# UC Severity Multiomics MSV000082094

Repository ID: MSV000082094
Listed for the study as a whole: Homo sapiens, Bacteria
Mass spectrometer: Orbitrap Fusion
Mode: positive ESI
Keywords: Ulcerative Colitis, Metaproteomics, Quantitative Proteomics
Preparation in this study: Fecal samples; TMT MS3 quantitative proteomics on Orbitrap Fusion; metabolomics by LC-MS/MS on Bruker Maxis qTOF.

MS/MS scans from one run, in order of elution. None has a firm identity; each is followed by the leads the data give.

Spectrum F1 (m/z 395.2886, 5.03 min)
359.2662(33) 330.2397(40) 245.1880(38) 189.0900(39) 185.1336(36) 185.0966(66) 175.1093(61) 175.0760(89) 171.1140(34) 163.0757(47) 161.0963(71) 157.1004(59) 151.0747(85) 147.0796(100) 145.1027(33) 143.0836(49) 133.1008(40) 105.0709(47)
Formula candidates: C22H39N2O4+ (score 0.50, explains 68%). Low-mass fragments fit 157.1004 C12H13+, 133.1008 C10H13+.

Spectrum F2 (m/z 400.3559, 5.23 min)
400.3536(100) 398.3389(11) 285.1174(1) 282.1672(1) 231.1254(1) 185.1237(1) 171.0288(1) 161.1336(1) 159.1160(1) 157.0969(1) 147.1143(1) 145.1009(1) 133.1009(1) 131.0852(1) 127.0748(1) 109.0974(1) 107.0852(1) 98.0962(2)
Assigned ions: 159.1160 C12H15+, 145.1009 C11H13+, 133.1009 C10H13+, 131.0852 C10H11+, 107.0852 C8H11+, 98.0962 C6H12N+. Tentative composition C27H46NO+.

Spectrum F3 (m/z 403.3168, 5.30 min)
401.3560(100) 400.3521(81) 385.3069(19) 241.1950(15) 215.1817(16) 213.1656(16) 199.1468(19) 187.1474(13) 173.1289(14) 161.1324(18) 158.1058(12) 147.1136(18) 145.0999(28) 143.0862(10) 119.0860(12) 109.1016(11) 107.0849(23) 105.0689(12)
Main product ions: 199.1468 C15H19+, 145.0999 C11H13+, 107.0849 C8H11+. Likely formula C26H46O5 ([M+H-2H2O]+, ion C26H43O3+). Some main peaks are unassigned, so the spectrum may be mixed.

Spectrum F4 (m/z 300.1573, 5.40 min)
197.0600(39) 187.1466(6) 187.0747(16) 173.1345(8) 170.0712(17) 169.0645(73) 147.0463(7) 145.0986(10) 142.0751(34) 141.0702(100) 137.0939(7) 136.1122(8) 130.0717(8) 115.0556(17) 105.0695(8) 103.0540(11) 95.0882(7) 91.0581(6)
Peaks explained: 197.0600 C13H9O2+, 187.0747 C12H11O2+, 169.0645 C12H9O+, 141.0702 C11H9+. Tentative composition C18H22NO3+. Confidence 0.85.

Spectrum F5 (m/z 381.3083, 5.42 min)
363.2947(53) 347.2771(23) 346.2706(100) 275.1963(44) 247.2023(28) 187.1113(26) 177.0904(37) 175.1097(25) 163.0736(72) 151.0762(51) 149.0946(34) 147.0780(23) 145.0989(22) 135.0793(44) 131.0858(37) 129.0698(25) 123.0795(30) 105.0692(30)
Precursor loses H2O + NH3 to 346.2706. Low-mass fragments fit 131.0858 C10H11+, 129.0698 C10H9+, 105.0692 C8H9+.

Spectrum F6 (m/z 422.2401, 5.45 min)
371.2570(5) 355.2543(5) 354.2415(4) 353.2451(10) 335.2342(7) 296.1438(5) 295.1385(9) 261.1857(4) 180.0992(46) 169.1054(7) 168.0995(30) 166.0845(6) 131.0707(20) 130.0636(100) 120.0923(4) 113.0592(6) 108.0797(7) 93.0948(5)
Composition C25H32N3O3+; not identified further. This scan alone may not settle the call.

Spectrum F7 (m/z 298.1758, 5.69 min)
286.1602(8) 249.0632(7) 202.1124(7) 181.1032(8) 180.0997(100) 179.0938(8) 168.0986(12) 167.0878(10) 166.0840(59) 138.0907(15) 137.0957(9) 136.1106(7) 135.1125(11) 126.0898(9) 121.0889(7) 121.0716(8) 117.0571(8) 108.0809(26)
Low-mass fragments fit 135.1125 C5H15N2O2+, 108.0809 C7H10N+.

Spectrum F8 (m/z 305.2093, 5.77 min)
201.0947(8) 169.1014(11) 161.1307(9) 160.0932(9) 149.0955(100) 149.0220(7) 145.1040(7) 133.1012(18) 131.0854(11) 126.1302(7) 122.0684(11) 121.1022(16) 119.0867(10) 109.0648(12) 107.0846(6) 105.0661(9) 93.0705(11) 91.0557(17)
Likely formula C19H28O3 ([M+H]+, ion C19H29O3+). Confidence 0.71.

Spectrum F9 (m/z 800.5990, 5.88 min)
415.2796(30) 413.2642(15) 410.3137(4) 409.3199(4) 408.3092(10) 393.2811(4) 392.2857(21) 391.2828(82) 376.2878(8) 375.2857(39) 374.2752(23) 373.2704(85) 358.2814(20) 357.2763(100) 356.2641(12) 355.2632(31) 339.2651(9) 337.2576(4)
Tentative composition C48H82NO8+. This ion alone may not settle the call.

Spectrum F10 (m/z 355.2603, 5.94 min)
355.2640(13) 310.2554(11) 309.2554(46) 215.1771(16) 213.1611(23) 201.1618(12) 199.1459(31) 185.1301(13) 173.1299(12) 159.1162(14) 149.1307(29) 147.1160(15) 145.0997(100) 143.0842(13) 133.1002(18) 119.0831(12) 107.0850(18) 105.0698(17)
Composition C24H35O2+; not identified further. May be an in-source fragment.

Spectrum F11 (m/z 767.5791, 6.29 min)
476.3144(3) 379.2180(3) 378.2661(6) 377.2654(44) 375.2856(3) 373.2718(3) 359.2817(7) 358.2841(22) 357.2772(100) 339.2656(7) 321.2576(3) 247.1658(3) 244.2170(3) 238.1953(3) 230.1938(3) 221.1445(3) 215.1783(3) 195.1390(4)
Likely formula C48H78O7 ([M+H]+, ion C48H79O7+). Likely class: Steroids and steroid derivatives. Confidence 0.84.
Structure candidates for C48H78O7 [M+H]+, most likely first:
  CC(CCC(=O)OC1CCC2(C)C(C1)CC(O)C1C2CCC2(C)C(C(C)CCC(=O)O)CCC12)C1CCC2C3C(O)CC4CC(O)CCC4(C)C3CCC12C, p=30%
  CC(CCC(=O)OC1CCC2(C)C(CCC3C2CC(O)C2(C)C(C(C)CCC(=O)O)CCC32)C1)C1CCC2C3CCC4CC(O)CCC4(C)C3CC(O)C12C, p=9%
  CC(CCC(=O)O)C1CCC2C3C(O)CC4CC(OC(=O)CCC(C)C5CCC6C7CCC8CC(O)CCC8(C)C7CC(O)C56C)CCC4(C)C3CCC12C, p=8%
  CC(CCC(=O)OC1CCC2(C)C(CCC3C2CC(O)C2(C)C(C(C)CCC(=O)O)CCC32)C1)C1CCC2C3C(O)CC4CC(O)CCC4(C)C3CCC12C, p=7%
  CC(CCC(=O)OC(=O)CCC(C)C1CCC2C3C(O)CC4CC(O)CCC4(C)C3CCC12C)C1CCC2C3C(O)CC4CC(O)CCC4(C)C3CCC12C, p=6%
  something else, p=40%

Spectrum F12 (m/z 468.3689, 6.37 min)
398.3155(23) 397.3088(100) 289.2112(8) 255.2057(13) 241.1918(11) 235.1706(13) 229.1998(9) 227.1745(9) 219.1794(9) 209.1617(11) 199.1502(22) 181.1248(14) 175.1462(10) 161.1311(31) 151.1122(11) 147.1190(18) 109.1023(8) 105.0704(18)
[M+NH4]+ of C27H46O5; probably trihydroxycholestanoic acid, CC(CCCC(C)C1CCC2C3C(O)CC4CC(O)CCC4(C)C3CC(O)C12C)C(=O)O or a near isomer. This scan alone may not settle the call. Confidence 0.72.
Structure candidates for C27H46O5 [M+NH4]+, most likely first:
  trihydroxycholestanoic acid, CC(CCCC(C)C1CCC2C3C(O)CC4CC(O)CCC4(C)C3CC(O)C12C)C(=O)O, p=32%
  CCCC1C(O)C2C(CC(O)C3(C)C(C(C)CCC(=O)O)CCC23)C2(C)CCC(O)CC12, p=7%
  CC(CCCC(C)C1CC(O)C2C3C(O)CC4CC(O)CCC4(C)C3CCC12C)C(=O)O, p=5%
  1beta,3alpha,7alpha-trihydroxy-5beta-cholestan-26-oic acid, CC(CCCC(C)C1CCC2C3C(O)CC4CC(O)CC(O)C4(C)C3CCC12C)C(=O)O, p=4%
  CCC1C(O)C2C(CC(O)C3(C)C(C(C)CC(C)C(=O)O)CCC23)C2(C)CCC(O)CC12, p=4%
  something else, p=48%

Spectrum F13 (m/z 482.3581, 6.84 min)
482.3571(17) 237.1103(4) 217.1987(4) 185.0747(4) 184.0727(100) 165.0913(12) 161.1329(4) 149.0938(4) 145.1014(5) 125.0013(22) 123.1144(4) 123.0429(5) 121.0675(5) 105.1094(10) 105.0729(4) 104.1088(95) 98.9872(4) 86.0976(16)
Likely formula C24H52NO6P ([M+H]+, ion C24H53NO6P+). This scan alone may not settle the call. Confidence 0.90.

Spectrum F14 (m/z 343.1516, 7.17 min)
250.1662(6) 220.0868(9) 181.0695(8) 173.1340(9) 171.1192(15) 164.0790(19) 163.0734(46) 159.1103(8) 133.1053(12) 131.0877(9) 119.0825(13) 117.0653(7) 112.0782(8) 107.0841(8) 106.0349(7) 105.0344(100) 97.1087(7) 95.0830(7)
Tentative composition C20H23O5+. This scan alone may not settle the call. Some main peaks are unassigned, so the spectrum may be mixed.

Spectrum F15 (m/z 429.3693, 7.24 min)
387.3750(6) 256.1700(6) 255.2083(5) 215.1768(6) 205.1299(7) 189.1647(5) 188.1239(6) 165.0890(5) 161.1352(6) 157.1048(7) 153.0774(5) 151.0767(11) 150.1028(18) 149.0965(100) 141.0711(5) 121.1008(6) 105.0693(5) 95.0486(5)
Formula candidates: C29H49O2+ (score 0.50, explains 41%). Low-mass fragments fit 149.0965 C10H13O+, 121.1008 C9H13+, 105.0693 C8H9+.
